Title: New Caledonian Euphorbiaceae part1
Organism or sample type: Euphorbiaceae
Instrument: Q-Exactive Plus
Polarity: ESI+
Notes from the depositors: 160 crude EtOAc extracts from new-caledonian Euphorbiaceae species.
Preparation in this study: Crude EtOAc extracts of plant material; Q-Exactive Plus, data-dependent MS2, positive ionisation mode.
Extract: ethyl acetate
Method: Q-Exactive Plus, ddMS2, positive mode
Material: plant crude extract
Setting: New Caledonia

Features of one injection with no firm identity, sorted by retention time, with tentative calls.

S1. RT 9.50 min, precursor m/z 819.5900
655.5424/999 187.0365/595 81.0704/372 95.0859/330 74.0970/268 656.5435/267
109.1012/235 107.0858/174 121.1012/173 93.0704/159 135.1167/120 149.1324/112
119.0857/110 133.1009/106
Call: Fragments with one fitting formula: 149.1324 C11H17+, 119.0857 C9H11+, 109.1012 C8H13+, 107.0858 C8H11+, 95.0859 C7H11+, 93.0704 C7H9+, 81.0704 C6H9+, 74.0970 C4H12N+.

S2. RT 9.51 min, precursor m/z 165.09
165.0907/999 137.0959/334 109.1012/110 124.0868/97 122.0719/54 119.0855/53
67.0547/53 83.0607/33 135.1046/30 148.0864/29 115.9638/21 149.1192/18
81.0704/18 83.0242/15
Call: Fragments with one fitting formula: 137.0959 C9H13O+, 124.0868 C6H10N3+, 119.0855 C9H11+, 109.1012 C8H13+, 81.0704 C6H9+, 67.0547 C5H7+.

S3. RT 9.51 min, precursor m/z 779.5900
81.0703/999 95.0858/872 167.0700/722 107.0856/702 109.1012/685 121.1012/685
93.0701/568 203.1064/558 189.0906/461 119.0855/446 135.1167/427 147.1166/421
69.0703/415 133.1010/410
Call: Fragments with one fitting formula: 119.0855 C9H11+, 109.1012 C8H13+, 107.0856 C8H11+, 95.0858 C7H11+, 93.0701 C7H9+, 81.0703 C6H9+, 69.0703 C5H9+.

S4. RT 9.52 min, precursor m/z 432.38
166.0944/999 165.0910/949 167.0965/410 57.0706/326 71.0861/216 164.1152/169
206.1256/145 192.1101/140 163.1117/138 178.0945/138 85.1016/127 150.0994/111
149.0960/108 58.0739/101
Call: Fragments with one fitting formula: 163.1117 C11H15O+, 149.0960 C10H13O+, 85.1016 C6H13+.

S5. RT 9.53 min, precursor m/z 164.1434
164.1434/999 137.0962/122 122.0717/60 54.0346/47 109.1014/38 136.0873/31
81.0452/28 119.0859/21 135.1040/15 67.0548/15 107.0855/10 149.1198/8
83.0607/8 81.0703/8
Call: Fragments with one fitting formula: 119.0859 C9H11+, 109.1014 C8H13+, 107.0855 C8H11+, 81.0703 C6H9+.

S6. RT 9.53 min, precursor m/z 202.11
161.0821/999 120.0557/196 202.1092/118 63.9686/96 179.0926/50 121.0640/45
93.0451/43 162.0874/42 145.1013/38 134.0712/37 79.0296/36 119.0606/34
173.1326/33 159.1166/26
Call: Fragments with one fitting formula: 161.0821 C8H9N4+, 120.0557 C6H6N3+.

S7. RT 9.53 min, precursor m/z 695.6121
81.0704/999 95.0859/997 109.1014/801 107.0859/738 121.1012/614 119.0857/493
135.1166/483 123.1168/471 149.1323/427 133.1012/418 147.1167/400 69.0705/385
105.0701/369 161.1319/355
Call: Fragments with one fitting formula: 149.1323 C11H17+, 119.0857 C9H11+, 109.1014 C8H13+, 107.0859 C8H11+, 105.0701 C8H9+, 95.0859 C7H11+, 81.0704 C6H9+.

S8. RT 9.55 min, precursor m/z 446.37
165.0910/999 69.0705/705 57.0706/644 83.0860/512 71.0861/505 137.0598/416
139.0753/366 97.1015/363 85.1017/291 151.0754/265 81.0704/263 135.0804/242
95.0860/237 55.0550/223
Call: Best ion formula, uncertain: C29H49O3+. The selected precursor is its M+1 isotope peak.

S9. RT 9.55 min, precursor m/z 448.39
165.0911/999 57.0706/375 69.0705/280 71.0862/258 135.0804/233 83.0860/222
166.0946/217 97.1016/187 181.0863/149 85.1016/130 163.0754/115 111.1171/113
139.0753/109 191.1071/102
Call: Fragments with one fitting formula: 165.0911 C10H13O2+, 135.0804 C9H11O+, 111.1171 C8H15+, 97.1016 C7H13+, 85.1016 C6H13+, 83.0860 C6H11+.

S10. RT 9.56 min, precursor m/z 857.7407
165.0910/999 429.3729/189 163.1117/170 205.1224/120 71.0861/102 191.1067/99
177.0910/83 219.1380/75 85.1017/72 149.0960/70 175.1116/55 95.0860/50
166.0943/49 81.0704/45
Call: Fragments with one fitting formula: 163.1117 C11H15O+, 149.0960 C10H13O+, 85.1017 C6H13+.

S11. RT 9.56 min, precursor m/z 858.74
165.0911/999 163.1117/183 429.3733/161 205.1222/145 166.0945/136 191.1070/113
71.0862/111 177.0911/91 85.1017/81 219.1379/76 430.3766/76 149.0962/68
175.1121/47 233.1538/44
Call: Fragments with one fitting formula: 165.0911 C10H13O2+, 163.1117 C11H15O+, 149.0962 C10H13O+.

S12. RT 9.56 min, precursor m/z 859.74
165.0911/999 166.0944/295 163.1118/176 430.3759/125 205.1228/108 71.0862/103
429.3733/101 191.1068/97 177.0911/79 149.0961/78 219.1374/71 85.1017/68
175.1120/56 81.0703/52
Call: Fragments with one fitting formula: 165.0911 C10H13O2+, 163.1118 C11H15O+, 149.0961 C10H13O+, 85.1017 C6H13+, 81.0703 C6H9+.

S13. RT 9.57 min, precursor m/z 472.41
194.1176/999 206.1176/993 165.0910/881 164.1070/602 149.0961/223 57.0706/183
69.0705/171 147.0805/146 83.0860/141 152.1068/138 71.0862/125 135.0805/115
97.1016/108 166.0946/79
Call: Fragments with one fitting formula: 164.1070 C10H14NO+, 152.1068 C9H14NO+, 149.0961 C10H13O+, 135.0805 C9H11O+, 97.1016 C7H13+, 83.0860 C6H11+.

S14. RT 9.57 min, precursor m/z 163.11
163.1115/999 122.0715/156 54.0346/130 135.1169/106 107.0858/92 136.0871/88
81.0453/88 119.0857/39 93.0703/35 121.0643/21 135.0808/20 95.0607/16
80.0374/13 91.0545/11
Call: Fragments with one fitting formula: 136.0871 C7H10N3+, 122.0715 C6H8N3+, 119.0857 C9H11+, 107.0858 C8H11+, 95.0607 C5H7N2+, 93.0703 C7H9+, 91.0545 C7H7+.

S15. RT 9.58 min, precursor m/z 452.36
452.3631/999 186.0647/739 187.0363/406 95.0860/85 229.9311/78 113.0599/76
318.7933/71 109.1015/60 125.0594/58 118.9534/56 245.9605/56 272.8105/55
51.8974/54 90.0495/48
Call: Best ion formula, uncertain: C31H47O2+. The selected precursor is its M+1 isotope peak.

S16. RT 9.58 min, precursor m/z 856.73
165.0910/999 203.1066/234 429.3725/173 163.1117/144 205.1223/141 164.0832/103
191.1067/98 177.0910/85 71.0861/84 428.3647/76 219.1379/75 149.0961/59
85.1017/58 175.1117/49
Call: Fragments with one fitting formula: 163.1117 C11H15O+, 149.0961 C10H13O+, 85.1017 C6H13+.

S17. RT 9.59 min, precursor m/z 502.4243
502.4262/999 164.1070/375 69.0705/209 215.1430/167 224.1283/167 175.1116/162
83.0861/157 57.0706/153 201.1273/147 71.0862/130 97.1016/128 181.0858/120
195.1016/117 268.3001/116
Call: Fragments with one fitting formula: 164.1070 C10H14NO+, 97.1016 C7H13+.

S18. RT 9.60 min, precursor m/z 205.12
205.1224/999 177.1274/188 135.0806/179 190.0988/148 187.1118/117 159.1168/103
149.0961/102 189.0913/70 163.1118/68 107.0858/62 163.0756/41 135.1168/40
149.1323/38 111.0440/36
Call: Fragments with one fitting formula: 163.1118 C11H15O+, 149.1323 C11H17+, 149.0961 C10H13O+, 135.0806 C9H11O+, 111.0440 C6H7O2+, 107.0858 C8H11+.

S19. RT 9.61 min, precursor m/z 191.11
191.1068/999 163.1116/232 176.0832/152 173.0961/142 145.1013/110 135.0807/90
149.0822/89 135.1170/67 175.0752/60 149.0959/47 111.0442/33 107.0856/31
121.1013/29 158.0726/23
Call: No confident match or formula.

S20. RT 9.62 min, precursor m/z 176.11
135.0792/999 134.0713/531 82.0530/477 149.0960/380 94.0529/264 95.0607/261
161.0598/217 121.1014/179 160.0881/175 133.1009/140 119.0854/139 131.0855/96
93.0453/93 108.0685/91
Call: No confident match or formula.

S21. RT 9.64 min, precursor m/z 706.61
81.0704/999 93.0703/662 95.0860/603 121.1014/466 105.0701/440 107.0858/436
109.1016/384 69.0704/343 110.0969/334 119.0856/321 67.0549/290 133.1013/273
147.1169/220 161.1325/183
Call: Fragments with one fitting formula: 119.0856 C9H11+, 110.0969 C7H12N+, 109.1016 C8H13+, 107.0858 C8H11+, 105.0701 C8H9+, 95.0860 C7H11+, 93.0703 C7H9+, 81.0704 C6H9+, 69.0704 C5H9+.

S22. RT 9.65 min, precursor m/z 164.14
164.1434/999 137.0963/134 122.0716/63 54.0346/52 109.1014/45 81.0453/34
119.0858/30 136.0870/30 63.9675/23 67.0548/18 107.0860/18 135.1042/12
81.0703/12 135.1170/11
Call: Not annotated.

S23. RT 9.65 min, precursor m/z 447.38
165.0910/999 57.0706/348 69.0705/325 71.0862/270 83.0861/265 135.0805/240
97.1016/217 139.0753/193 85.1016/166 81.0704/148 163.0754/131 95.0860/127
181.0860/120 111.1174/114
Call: Fragments with one fitting formula: 135.0805 C9H11O+, 111.1174 C8H15+, 97.1016 C7H13+, 95.0860 C7H11+, 85.1016 C6H13+, 83.0861 C6H11+.

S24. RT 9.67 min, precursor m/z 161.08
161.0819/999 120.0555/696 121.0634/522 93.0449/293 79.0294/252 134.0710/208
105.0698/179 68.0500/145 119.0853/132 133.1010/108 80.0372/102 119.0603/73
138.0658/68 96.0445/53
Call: Fragments with one fitting formula: 134.0710 C7H8N3+, 96.0445 C5H6NO+, 93.0449 C5H5N2+, 79.0294 C4H3N2+, 68.0500 C4H6N+.

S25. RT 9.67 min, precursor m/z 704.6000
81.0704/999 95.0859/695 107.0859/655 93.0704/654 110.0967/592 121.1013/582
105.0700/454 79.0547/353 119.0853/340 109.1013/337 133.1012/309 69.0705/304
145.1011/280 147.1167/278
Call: Fragments with one fitting formula: 119.0853 C9H11+, 110.0967 C7H12N+, 109.1013 C8H13+, 107.0859 C8H11+, 105.0700 C8H9+, 95.0859 C7H11+, 93.0704 C7H9+, 81.0704 C6H9+, 79.0547 C6H7+.

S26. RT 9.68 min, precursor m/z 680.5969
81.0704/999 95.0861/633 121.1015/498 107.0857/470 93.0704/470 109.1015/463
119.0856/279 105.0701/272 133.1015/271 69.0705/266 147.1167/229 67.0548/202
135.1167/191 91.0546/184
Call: Fragments with one fitting formula: 119.0856 C9H11+, 109.1015 C8H13+, 107.0857 C8H11+, 105.0701 C8H9+, 95.0861 C7H11+, 93.0704 C7H9+, 91.0546 C7H7+, 81.0704 C6H9+.

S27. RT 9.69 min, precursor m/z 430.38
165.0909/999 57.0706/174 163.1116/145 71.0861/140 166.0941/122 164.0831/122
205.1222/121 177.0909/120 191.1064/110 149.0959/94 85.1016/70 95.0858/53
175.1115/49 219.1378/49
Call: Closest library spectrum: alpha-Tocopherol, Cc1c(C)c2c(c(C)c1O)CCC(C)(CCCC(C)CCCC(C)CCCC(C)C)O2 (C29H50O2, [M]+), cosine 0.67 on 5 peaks; too weak to name it. Fragments with one fitting formula: 163.1116 C11H15O+, 149.0959 C10H13O+, 95.0858 C7H11+, 85.1016 C6H13+.

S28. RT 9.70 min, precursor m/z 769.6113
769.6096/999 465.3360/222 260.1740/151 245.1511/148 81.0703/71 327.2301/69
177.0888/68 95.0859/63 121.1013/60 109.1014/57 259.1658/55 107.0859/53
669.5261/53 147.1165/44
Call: Fragments with one fitting formula: 109.1014 C8H13+, 107.0859 C8H11+, 95.0859 C7H11+, 81.0703 C6H9+.

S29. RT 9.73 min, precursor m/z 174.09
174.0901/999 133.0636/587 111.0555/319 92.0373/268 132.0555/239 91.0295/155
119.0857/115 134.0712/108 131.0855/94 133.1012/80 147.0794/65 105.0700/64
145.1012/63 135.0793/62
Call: Fragments with one fitting formula: 134.0712 C7H8N3+, 132.0555 C7H6N3+, 131.0855 C10H11+, 119.0857 C9H11+, 105.0700 C8H9+.
